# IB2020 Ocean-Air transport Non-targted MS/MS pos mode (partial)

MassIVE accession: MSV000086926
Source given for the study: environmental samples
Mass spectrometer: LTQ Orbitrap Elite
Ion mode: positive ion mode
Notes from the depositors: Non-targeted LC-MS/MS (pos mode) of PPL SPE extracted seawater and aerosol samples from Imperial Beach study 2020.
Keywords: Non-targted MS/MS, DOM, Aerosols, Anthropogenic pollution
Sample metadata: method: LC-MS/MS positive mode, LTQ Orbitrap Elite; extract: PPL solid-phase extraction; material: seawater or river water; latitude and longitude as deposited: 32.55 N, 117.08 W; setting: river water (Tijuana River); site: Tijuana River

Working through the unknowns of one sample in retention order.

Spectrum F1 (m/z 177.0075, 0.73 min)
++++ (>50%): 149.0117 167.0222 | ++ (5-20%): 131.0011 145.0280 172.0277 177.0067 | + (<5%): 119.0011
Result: Reads as metal adduct ion.

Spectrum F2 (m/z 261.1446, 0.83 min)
++++ (>50%): 190.1069 [C8H16NO4+ (loss of C3H5NO)] | +++ (20-50%): 70.0656 [C4H8N+ (loss of C7H13NO5)] | ++ (5-20%): 84.0804 [C5H10N+ (loss of C6H11NO5)] 130.0859 [C6H12NO2+ (loss of C5H9NO3)] 141.1017 [C7H13N2O+ (loss of C4H8O4)] 169.0966 [C8H13N2O2+ (loss of C3H8O3)] 187.1099 215.1403 229.1216 243.0998 243.1339 [C11H19N2O4+ (loss of H2O)] | + (<5%): 116.0706 145.1012 169.1330 172.0964 173.0953 173.1309 174.0753 187.1475 197.1288 201.0892 201.1263 201.1631 215.1062 215.1754 219.1016 219.1346 243.1692
Result: C11H21N2O5+; most likely C11H20N2O5 as [M+H]+. No structure assigned. Class: Carboxylic acids and derivatives.

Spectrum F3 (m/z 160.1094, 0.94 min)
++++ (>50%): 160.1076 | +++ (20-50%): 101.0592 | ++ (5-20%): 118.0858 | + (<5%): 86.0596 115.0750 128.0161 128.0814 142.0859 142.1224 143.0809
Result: Neutral losses: CH4O to 128.0814. Fragments with one fitting formula: 128.0814 C5H10N3O+, 118.0858 C5H12NO2+, 101.0592 C5H9O2+.

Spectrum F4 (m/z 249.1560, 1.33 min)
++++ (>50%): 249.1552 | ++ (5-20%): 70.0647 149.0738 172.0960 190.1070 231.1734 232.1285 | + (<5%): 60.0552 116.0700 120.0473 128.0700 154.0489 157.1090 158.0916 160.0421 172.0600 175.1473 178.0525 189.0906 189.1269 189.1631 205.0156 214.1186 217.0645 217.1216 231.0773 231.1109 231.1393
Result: C9H21N4O4+; most likely C9H20N4O4 as [M+H]+. No structure assigned.

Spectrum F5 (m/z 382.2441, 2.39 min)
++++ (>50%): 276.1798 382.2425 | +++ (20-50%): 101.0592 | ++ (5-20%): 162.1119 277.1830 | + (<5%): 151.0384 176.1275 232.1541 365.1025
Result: Candidate ion formulas, none certain: C17H36NO8+ (score 0.87, explains 81%). If C17H36NO8+: peaks explained: 276.1798 C13H26NO5+, 162.1119 C7H16NO3+, 101.0592 C5H9O2+.

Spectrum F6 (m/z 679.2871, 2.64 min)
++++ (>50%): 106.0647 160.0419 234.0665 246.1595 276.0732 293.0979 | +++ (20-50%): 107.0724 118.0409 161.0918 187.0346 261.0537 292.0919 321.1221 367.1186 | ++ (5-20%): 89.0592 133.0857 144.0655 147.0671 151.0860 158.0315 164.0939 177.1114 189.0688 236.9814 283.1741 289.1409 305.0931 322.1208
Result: Fragments with one fitting formula: 161.0918 C6H13N2O3+, 151.0860 C8H11N2O+, 133.0857 C6H13O3+, 106.0647 C7H8N+, 89.0592 C4H9O2+. Often a marker: 133.0857 (polyethylene glycol unit), 89.0592 (polyethylene glycol unit); isomers are possible.

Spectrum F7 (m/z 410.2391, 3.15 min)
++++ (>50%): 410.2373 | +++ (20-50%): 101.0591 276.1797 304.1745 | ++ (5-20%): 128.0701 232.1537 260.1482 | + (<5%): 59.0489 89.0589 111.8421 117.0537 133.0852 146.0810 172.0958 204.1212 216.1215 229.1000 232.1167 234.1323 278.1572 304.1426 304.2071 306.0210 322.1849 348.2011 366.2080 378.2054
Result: Candidate ion formulas, none certain: C18H36NO9+ (score 0.87, explains 88%). If C18H36NO9+: fragments: 348.2011 C16H30NO7+, 304.1745 C14H26NO6+, 276.1797 C13H26NO5+, 260.1482 C12H22NO5+, 234.1323 C10H20NO5+, 232.1537 C11H22NO4+, 216.1215 C10H18NO4+, 172.0958 C8H14NO3+, 133.0852 C6H13O3+, 117.0537 C5H9O3+, 101.0591 C5H9O2+, 89.0589 C4H9O2+.

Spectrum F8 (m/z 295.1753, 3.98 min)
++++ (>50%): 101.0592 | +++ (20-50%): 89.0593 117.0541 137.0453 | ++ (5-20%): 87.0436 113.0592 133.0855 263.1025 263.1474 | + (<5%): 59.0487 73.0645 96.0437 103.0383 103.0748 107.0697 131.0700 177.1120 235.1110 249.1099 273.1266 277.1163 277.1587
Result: Fragments with one fitting formula: 137.0453 C5H5N4O+, 133.0855 C6H13O3+, 117.0541 C5H9O3+, 101.0592 C5H9O2+, 89.0593 C4H9O2+, 87.0436 C4H7O2+. Often a marker: 89.0593 (polyethylene glycol unit); isomers are possible. Candidate ion formulas, none certain: C13H27O7+ (score 0.43, explains 65%).

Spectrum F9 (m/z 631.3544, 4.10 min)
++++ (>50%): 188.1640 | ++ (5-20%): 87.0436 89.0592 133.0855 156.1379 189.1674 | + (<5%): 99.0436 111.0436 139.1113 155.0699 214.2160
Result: The ion is C28H55O15+. A better scan would help confirm this. Much of the strong signal is not assigned to this ion.

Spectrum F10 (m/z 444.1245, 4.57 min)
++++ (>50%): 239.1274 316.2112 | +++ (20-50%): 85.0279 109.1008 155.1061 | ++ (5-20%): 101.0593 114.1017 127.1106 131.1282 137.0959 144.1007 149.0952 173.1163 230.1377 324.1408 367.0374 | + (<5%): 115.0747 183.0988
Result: Fragments with one fitting formula: 173.1163 C9H17O3+, 155.1061 C9H15O2+, 149.0952 C10H13O+, 137.0959 C9H13O+, 131.1282 C5H15N4+, 114.1017 C5H12N3+, 109.1008 C8H13+, 101.0593 C5H9O2+, 85.0279 C4H5O2+.

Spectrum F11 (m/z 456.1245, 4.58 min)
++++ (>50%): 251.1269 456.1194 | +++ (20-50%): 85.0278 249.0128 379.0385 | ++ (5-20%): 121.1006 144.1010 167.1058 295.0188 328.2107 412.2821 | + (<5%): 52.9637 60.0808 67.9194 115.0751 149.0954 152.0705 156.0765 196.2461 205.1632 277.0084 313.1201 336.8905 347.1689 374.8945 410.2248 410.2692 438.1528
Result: Fragments with one fitting formula: 156.0765 C6H10N3O2+, 149.0954 C10H13O+, 144.1010 C7H14NO2+, 121.1006 C9H13+, 115.0751 C6H11O2+, 85.0278 C4H5O2+, 60.0808 C3H10N+. Often a marker: 85.0278 (the acylcarnitine marker); isomers are possible. Candidate ion formulas, none certain: C18H22N3O11+ (score 0.11, explains 79%).

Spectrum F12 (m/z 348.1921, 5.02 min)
++++ (>50%): 229.1428 [C12H21O4+ (loss of C6H5N3)] | +++ (20-50%): 316.1646 [C17H22N3O3+ (loss of CH4O)]
Result: Ion formula probably C18H26N3O4+.

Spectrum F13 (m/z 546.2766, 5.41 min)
++++ (>50%): 117.0540 [C5H9O3+] | ++ (5-20%): 71.0488 [C4H7O+] 129.0540 [C6H9O3+] 161.0804 [C7H13O4+] | + (<5%): 59.0488 89.0593 101.0592 131.0699 207.7965 219.0852 [C9H15O6+] 219.1519 309.2118 367.2503 411.2819 428.3181 470.3256 514.2035
Result: Ion formula probably C22H44NO14+.

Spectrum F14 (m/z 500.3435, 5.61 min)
++++ (>50%): 89.0591 [C4H9O2+] 129.0904 [C7H13O2+] 133.0853 [C6H13O3+] 141.0904 [C8H13O2+] 375.1360 | +++ (20-50%): 69.0696 [C5H9+] 115.0745 [C6H11O2+] 177.1117 [C8H17O4+] 372.2361 | ++ (5-20%): 79.9772 79.9813 101.0592 [C5H9O2+] 133.1012 [C10H13+] 135.1525 145.0596 159.1015 [C8H15O3+] 169.1221 [C10H17O2+] 196.0148 203.1274 [C10H19O4+] 213.0756 [C10H13O5+] 246.0812 [C6H16NO9+] 251.2707 254.2922 333.1423 367.8960 412.1566 423.2547 468.2091
Result: Ion formula probably C23H50NO10+.

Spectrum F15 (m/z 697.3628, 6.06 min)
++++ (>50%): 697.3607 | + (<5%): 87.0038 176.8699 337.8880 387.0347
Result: The ion is C30H58NaO16+. Another ion of the same compound would help confirm this.

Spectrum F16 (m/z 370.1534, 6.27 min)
++++ (>50%): 302.1491 [C16H20N3O3+ (loss of CH5ClO)] 338.1257 [C16H21ClN3O3+ (loss of CH4O)] 370.1526 [C17H25ClN3O4+ (precursor)] | +++ (20-50%): 285.1468 [C16H19N3O2+•] 316.1643 [C17H22N3O3+ (loss of H3ClO)] 317.1746 334.1751 [C17H24N3O4+ (loss of HCl)] | ++ (5-20%): 213.0418 [C9H10ClN2O2+ (loss of C8H15NO2)] 256.1078 273.1605 284.1381 [C16H18N3O2+ (loss of CH7ClO2)] 288.1335 [C15H18N3O3+ (loss of C2H7ClO)] 317.1479 [C14H24ClN3O3+•] | + (<5%): 239.1173 [C15H15N2O+ (loss of C2H10ClNO3)] 241.1344 [C14H22ClO+ (loss of C3H3N3O3)] 244.1440 [C14H18N3O+ (loss of C3H7ClO3)] 245.0692 267.1153 271.1428 [C16H19N2O2+ (loss of CH6ClNO2)] 272.1527 280.0977 289.1543 [C16H21N2O3+ (loss of CH4ClNO)] 299.1379 301.1428 308.1293 309.1354 [C16H22ClN2O2+ (loss of CH3NO2)] 353.1281 360.0004
Result: Ion formula probably C17H25ClN3O4+.

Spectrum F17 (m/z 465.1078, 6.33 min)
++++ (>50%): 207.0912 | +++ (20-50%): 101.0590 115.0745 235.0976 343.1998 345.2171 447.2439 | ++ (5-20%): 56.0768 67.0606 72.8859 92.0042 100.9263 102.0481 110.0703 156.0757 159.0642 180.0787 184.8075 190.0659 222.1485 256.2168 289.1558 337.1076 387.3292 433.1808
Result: Fragments with one fitting formula: 156.0757 C6H10N3O2+, 115.0745 C6H11O2+, 110.0703 C5H8N3+, 101.0590 C5H9O2+.

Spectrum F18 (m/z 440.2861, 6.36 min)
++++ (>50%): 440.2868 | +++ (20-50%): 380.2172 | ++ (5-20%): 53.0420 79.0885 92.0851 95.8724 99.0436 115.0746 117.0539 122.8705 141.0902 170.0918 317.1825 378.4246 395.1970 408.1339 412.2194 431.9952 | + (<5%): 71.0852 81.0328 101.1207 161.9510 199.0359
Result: Fragments with one fitting formula: 170.0918 C7H12N3O2+, 141.0902 C8H13O2+, 117.0539 C5H9O3+, 115.0746 C6H11O2+, 99.0436 C5H7O2+, 81.0328 C5H5O+, 71.0852 C5H11+.

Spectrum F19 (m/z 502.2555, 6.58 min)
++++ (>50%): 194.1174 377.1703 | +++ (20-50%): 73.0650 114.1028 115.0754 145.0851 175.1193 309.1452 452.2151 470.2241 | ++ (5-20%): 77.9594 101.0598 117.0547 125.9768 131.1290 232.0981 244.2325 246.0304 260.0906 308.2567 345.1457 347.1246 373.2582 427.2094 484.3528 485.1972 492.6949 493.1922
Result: Fragments with one fitting formula: 145.0851 C7H13O3+, 131.1290 C5H15N4+, 115.0754 C6H11O2+, 101.0598 C5H9O2+, 73.0650 C4H9O+. Candidate ion formulas, none certain: C26H36N3O7+ (score 0.27, explains 67%).
